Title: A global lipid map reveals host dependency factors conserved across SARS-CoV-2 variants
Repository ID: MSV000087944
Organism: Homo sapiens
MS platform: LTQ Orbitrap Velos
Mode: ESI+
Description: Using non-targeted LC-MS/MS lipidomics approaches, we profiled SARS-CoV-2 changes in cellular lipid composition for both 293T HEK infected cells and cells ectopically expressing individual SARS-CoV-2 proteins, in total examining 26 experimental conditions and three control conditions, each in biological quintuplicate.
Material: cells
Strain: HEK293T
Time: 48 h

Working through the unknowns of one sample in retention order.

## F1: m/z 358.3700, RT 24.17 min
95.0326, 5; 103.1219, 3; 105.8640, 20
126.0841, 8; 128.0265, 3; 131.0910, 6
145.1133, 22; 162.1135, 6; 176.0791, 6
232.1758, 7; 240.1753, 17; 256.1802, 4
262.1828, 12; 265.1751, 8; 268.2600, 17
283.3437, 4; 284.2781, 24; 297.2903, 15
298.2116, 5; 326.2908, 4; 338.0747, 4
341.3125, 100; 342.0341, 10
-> Tentative composition C22H48NO2+.

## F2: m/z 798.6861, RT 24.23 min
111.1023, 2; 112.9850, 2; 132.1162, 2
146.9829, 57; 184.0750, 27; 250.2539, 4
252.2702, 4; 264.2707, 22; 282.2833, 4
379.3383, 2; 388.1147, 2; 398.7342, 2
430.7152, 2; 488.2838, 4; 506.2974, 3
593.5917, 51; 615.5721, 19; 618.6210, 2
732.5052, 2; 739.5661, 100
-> Tentative composition C47H92NO8+. A better scan would help confirm this.

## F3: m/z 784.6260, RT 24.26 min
164.0558, 2; 292.2858, 3; 311.2366, 1
339.3126, 4; 364.2710, 18; 367.4519, 1
390.3029, 87 (C24H40NO3+); 393.3479, 100; 395.3544, 30
418.3162, 6; 420.3276, 2; 421.3942, 9
445.7179, 1; 446.3589, 23; 474.3982, 10 (C30H52NO3+)
601.6266, 1; 603.6624, 1; 619.6097, 1
620.5898, 8; 621.6229, 3; 642.6233, 4 (C43H80NO2+)
643.7219, 5; 660.6284, 6; 661.6972, 3
724.5440, 5; 725.5928, 4; 739.6127, 10
740.6003, 88 (C43H83NO6P+); 741.5872, 26; 766.6139, 58 (C45H85NO6P+)
-> Ion formula C45H87NO7P+; adduct and structure open.

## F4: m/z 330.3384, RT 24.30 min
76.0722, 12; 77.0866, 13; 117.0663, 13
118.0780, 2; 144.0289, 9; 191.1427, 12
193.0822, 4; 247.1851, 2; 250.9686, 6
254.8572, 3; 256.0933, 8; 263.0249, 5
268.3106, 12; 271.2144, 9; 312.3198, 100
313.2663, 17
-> Tentative composition C20H44NO2+. Some main peaks are unassigned, so the spectrum may be mixed.

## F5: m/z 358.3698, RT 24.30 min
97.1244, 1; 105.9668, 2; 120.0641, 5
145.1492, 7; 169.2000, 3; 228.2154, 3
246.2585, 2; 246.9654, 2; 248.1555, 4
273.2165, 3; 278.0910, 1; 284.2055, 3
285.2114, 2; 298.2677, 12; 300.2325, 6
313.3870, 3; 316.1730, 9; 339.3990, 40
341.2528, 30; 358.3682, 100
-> Tentative composition C22H48NO2+. A better scan would help confirm this.

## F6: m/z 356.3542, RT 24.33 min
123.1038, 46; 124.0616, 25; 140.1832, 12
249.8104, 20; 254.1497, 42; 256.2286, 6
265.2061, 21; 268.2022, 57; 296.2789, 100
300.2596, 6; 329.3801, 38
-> Tentative composition C22H46NO2+. Some main peaks are unassigned, so the spectrum may be mixed.

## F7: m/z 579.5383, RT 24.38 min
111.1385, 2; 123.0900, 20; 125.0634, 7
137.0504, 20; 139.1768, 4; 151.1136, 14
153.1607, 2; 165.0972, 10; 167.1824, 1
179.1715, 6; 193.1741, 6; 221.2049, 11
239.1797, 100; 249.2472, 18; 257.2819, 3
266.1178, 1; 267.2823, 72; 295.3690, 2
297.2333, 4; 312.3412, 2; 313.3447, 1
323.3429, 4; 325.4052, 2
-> Ion formula C37H71O4+; adduct and structure open. A better scan would help confirm this.

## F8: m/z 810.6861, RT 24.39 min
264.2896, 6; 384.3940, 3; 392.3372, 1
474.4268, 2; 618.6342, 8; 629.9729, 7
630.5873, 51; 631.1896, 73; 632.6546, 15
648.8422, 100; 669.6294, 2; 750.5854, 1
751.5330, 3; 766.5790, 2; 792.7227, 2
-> Tentative composition C48H92NO8+. Some main peaks are unassigned, so the spectrum may be mixed.

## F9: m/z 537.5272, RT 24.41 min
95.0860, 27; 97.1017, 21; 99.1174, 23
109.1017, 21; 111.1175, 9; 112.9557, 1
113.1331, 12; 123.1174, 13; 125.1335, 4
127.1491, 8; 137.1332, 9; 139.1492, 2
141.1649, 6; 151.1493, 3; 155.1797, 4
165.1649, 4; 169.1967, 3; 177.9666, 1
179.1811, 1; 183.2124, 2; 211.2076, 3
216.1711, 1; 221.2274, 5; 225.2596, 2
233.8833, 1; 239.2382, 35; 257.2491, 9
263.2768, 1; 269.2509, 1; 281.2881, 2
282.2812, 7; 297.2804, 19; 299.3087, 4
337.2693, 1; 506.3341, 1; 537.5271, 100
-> Tentative formulas, best first: C35H69O3+ (90% of fragment height). If right, neutral C35H68O3, [M+H]+. Assuming C35H69O3+: fragments: 297.2804 C19H37O2+, 257.2491 C16H33O2+, 239.2382 C16H31O+, 225.2596 C16H33+, 221.2274 C16H29+, 211.2076 C14H27O+, 183.2124 C13H27+, 169.1967 C12H25+, 165.1649 C12H21+, 155.1797 C11H23+, 151.1493 C11H19+, 141.1649 C10H21+, 139.1492 C10H19+, 137.1332 C10H17+, 127.1491 C9H19+, 125.1335 C9H17+, 123.1174 C9H15+, 113.1331 C8H17+, 111.1175 C8H15+, 109.1017 C8H13+, 99.1174 C7H15+, 97.1017 C7H13+, 95.0860 C7H11+. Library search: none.

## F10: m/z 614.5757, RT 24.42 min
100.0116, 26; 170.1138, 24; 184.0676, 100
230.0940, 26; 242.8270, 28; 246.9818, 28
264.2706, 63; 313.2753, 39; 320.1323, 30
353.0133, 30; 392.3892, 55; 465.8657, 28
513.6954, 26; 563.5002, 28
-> Tentative composition C37H76NO5+.

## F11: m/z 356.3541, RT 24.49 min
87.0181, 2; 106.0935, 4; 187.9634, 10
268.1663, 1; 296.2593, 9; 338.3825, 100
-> Ion formula C22H46NO2+; adduct and structure open. Some main peaks are unassigned, so the spectrum may be mixed.

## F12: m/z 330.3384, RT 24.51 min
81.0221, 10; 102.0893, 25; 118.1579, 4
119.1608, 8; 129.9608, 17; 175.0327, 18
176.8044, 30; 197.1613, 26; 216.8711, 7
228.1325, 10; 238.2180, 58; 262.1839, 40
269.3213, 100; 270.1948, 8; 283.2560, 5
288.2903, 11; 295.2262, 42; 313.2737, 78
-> Ion formula C20H44NO2+; adduct and structure open. Some main peaks are unassigned, so the spectrum may be mixed.

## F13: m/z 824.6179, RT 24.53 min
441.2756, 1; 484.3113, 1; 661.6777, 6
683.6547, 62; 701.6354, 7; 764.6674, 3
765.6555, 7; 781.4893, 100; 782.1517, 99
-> Ion formula C45H88NNaO8P+; adduct and structure open. A better scan would help confirm this. Some main peaks are unassigned, so the spectrum may be mixed.

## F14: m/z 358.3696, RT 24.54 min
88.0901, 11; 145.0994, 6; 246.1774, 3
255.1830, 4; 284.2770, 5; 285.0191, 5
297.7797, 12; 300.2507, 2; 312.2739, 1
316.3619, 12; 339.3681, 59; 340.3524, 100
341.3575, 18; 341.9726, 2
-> Tentative composition C22H48NO2+. Some main peaks are unassigned, so the spectrum may be mixed.

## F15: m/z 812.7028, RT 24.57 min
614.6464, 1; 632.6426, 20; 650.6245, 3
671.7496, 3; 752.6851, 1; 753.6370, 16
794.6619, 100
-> Ion formula C48H94NO8+; adduct and structure open. A better scan would help confirm this.

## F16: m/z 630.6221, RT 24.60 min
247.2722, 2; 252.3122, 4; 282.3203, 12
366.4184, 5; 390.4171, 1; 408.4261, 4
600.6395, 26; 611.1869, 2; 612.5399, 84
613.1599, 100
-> Ion formula C42H80NO2+; adduct and structure open. A better scan would help confirm this. Some main peaks are unassigned, so the spectrum may be mixed.
